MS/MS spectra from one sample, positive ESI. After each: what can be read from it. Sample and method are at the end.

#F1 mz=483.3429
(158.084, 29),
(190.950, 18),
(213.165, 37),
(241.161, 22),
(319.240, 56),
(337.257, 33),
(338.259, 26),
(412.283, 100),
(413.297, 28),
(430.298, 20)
[M+NH4]+ of C26H43NO6; a weak lead is glycocholic acid, CC(CCC(=O)NCC(=O)O)C1CCC2C3C(O)CC4CC(O)CCC4(C)C3CC(O)C12C or something close to it. Class: Steroids and steroid derivatives. Confidence 0.65. It comes off at 287 s.
Peak formulas, by exact mass: 158.084 C10H10N2+•; 213.165 C16H21+; 319.240 C19H31N2O2+ (C7H16O4 lost); 412.283 C23H40O6+•; 430.298 C26H40NO4+ (2 H2O + NH3 lost)
Possible structures for C26H43NO6 [M+NH4]+ (probability): glycocholic acid, CC(CCC(=O)NCC(=O)O)C1CCC2C3C(O)CC4CC(O)CCC4(C)C3CC(O)C12C 24%; glycohyocholic acid, CC(CCC(=O)NCC(=O)O)C1CCC2C3C(O)C(O)C4CC(O)CCC4(C)C3CCC12C 13%; CC(CCC(=O)NCC(=O)O)C1CCC2C3CC(O)C4CC(O)CCC4(C)C3CC(O)C12C 13%; CC(CCC(=O)NCC(=O)O)C1CCC2C3CC(O)C4C(O)CCCC4(C)C3CC(O)C12C 7%; CC(CCC(=O)NCC(=O)O)C1CCC2C3(O)CCC4CC(O)CCC4(C)C3CC(O)C12C 4%; something else 39%

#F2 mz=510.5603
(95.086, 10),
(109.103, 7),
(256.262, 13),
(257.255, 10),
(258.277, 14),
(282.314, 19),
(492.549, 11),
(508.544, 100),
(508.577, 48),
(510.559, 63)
Ion formula probably C34H72NO+. It comes off at 544 s.

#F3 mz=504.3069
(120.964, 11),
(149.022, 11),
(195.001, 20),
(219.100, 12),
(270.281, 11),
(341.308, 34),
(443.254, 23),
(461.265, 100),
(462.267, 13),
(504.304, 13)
Likely the lipid LPE 18:0 (C23H48NO7P, [M+Na]+). Confidence 0.74. It comes off at 442 s.
Peak formulas, by exact mass: 270.281 C17H36NO+; 443.254 C21H41NaO6P+ (C2H7NO lost); 461.265 C21H43NaO7P+ (C2H5N lost); 504.304 C23H48NNaO7P+ precursor

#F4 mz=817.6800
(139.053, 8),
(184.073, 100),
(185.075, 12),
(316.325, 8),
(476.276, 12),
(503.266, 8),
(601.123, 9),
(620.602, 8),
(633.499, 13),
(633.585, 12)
Likely the lipid PC O-38:2 (C46H90NO7P, [M+NH4]+). Confidence 0.74. It comes off at 403 s.
Peak formulas, by exact mass: 633.499 C34H70N2O6P+ (C12H24O lost)

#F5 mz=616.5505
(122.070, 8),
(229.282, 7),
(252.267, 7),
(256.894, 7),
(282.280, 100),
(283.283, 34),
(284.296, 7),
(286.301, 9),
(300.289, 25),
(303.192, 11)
Ion formula probably C36H74NO6+. Confidence 0.57. It comes off at 390 s.
Peak formulas, by exact mass: 282.280 C18H36NO+; 284.296 C18H38NO+; 300.289 C18H38NO2+

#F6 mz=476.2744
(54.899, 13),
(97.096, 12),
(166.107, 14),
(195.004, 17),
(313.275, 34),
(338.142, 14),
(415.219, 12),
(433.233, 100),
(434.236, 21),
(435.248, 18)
Ion formula probably C21H44NNaO7P+. Class: Glycerophospholipids. Possibly formed in the source. Confidence 0.84. It comes off at 404 s.
Peak formulas, by exact mass: 166.107 C6H16NO4+; 195.004 C3H9NaO6P+; 313.275 C19H37O3+ (C2H7NNaO4P lost); 433.233 C19H39NaO7P+ (C2H5N lost); 435.248 C19H41NaO7P+ (C2H3N lost)

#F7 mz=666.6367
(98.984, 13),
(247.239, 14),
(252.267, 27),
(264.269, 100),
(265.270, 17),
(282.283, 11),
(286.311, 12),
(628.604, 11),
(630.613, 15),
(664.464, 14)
Ion formula probably C42H84NO4+. This scan alone may not settle the call. It comes off at 563 s.

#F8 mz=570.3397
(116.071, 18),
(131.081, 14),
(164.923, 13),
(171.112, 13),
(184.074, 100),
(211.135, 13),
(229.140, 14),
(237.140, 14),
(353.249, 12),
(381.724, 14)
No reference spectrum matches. Formula: undetermined. Small ions: 131.081 C5H11N2O2+, 116.071 C5H10NO2+. It comes off at 255 s.

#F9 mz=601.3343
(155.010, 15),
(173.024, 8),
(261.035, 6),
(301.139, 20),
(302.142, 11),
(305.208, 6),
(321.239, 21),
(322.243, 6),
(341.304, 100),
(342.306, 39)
Likely the lipid LPI 18:0 (C27H53O12P, [M+H]+). Confidence 0.74. It comes off at 436 s.
Peak formulas, by exact mass: 155.010 C3H8O5P+; 341.304 C21H41O3+

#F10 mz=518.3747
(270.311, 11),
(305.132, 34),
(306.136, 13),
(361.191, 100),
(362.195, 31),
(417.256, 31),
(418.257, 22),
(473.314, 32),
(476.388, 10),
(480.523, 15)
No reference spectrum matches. Formula: undetermined. It comes off at 599 s.

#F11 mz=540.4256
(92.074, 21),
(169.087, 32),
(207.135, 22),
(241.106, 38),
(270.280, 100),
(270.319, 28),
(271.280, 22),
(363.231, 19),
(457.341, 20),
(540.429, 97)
Ion formula probably C31H58NO6+. It comes off at 488 s.

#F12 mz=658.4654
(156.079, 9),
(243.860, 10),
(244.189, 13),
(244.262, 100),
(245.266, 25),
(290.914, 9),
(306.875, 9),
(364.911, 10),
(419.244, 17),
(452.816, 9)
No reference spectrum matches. Formula: undetermined. It comes off at 352 s.

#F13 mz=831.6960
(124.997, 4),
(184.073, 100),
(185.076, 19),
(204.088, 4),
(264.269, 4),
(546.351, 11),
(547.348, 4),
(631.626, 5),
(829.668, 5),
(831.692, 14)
Likely the lipid SM 42:1;O3 (C47H95N2O7P, [M+H]+). Confidence 0.74. It comes off at 446 s.
Peak formulas, by exact mass: 124.997 C4HN2O3+; 831.692 C47H96N2O7P+ precursor

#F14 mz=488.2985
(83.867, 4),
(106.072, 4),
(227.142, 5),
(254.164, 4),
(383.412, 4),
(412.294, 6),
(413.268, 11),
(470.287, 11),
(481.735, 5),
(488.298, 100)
[M+Na]+ of C26H43NO6; a weak lead is glycocholic acid, CC(CCC(=O)NCC(=O)O)C1CCC2C3C(O)CC4CC(O)CCC4(C)C3CC(O)C12C or something close to it. It comes off at 295 s.

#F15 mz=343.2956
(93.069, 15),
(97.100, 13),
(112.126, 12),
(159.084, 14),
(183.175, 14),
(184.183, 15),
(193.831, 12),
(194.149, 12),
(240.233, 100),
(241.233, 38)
Composition C19H39N2O3+; not identified further. It comes off at 323 s.

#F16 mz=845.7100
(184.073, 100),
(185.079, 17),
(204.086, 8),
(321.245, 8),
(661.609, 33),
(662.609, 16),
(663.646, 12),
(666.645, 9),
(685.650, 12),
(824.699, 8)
Likely the lipid PC O-40:2 (C48H94NO7P, [M+NH4]+). Confidence 0.74. It comes off at 476 s.
Peak formulas, by exact mass: 663.646 C47H83O+ (CH15N2O6P lost)

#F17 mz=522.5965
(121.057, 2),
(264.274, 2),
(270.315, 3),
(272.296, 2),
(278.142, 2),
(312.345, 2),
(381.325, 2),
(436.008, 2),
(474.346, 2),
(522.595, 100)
Ion formula probably C36H76N+. It comes off at 540 s.

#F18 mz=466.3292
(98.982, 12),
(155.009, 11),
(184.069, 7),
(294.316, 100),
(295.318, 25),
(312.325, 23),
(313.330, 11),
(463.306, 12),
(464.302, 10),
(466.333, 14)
Likely the lipid LPE O-18:1 (C23H48NO6P, [M+H]+). Confidence 0.74. It comes off at 460 s.
Peak formulas, by exact mass: 294.316 C20H40N+ (C3H9O6P lost); 312.325 C20H42NO+ (C3H7O5P lost); 466.333 C23H49NO6P+ precursor

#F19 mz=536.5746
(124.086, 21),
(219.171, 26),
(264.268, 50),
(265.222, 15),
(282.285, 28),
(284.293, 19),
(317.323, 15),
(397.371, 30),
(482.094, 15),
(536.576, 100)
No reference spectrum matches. Formula: undetermined. It comes off at 563 s.

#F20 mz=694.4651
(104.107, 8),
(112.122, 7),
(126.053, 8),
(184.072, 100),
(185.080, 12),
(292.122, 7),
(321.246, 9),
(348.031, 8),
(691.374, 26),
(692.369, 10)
Ion formula probably C35H69NO10P+. It comes off at 490 s.

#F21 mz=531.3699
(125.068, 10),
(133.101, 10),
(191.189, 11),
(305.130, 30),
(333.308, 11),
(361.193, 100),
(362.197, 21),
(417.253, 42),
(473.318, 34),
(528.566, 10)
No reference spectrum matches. Formula: undetermined. Small ions: 133.101 C10H13+. It comes off at 599 s.

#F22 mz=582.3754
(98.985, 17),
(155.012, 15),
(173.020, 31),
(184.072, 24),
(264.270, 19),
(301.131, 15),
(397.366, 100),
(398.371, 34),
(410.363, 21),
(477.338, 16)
Ion formula probably C28H57NO9P+. It comes off at 539 s.

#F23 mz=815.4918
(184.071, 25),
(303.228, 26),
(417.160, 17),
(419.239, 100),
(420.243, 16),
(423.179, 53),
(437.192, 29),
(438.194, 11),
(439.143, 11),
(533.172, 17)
Ion formula probably C44H72NaO12+. Confidence 0.81. It comes off at 354 s.

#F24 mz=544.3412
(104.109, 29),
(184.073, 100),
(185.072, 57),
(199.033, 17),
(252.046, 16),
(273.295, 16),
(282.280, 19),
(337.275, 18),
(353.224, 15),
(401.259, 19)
Ion formula probably C28H51NO7P+. It comes off at 392 s.

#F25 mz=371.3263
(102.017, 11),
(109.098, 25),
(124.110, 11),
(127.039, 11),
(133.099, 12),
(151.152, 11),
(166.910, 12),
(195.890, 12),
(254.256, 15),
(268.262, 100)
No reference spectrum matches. Formula: undetermined. Small ions: 127.039 C6H7O3+. It comes off at 363 s.

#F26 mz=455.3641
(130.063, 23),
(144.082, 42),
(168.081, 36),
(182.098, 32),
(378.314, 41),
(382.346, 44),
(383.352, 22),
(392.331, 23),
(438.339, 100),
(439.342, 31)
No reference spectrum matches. Formula: undetermined. Precursor loses NH3 to 438.339. It comes off at 489 s.

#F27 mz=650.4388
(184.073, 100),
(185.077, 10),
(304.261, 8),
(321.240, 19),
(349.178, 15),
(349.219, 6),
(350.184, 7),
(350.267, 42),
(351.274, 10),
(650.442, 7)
A weak lead: PC 25:1;O, C33H64NO9P, [M+H]+. Confidence 0.66. It comes off at 471 s.
Peak formulas, by exact mass: 349.178 C16H30O6P+; 351.274 C18H39O6+; 650.442 C33H65NO9P+ precursor

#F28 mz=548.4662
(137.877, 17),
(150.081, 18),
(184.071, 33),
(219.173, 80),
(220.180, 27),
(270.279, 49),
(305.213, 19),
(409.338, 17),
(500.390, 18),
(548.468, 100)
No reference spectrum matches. Formula: undetermined. It comes off at 490 s.

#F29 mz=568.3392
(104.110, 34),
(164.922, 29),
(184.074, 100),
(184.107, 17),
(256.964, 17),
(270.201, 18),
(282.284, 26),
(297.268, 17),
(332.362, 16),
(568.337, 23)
Likely formula C30H50NO7P ([M+H]+, ion C30H51NO7P+). It comes off at 393 s.

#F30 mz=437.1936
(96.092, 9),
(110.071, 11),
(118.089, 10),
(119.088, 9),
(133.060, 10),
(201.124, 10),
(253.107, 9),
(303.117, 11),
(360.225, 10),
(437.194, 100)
Ion formula probably C24H30NaO6+. It comes off at 360 s.

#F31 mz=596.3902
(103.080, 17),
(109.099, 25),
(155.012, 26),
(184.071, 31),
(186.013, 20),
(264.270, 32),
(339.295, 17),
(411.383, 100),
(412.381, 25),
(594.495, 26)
Ion formula probably C29H59NO9P+. This scan alone may not settle the call. It comes off at 572 s.

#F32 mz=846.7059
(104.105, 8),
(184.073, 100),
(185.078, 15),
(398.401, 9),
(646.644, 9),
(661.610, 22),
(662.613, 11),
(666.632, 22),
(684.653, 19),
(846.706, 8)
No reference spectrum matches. Formula: undetermined. Precursor loses C6H10O5 to 684.653. It comes off at 484 s.

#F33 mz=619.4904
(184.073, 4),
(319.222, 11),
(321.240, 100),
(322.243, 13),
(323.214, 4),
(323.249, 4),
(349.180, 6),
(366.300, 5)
Ion formula probably C36H68NaO6+. This scan alone may not settle the call. Confidence 0.80. It comes off at 468 s.
Peak formulas, by exact mass: 321.240 C18H34NaO3+

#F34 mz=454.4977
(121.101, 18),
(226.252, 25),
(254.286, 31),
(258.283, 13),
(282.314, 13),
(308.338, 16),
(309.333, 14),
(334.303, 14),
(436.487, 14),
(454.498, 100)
Ion formula probably C30H64NO+. It comes off at 579 s.

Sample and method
Study organism: Homo sapiens
Acquired on: maXis
Material: fermented food
Food sample: FF13
Project: CF Sputum vs. Food
Keywords: sputum
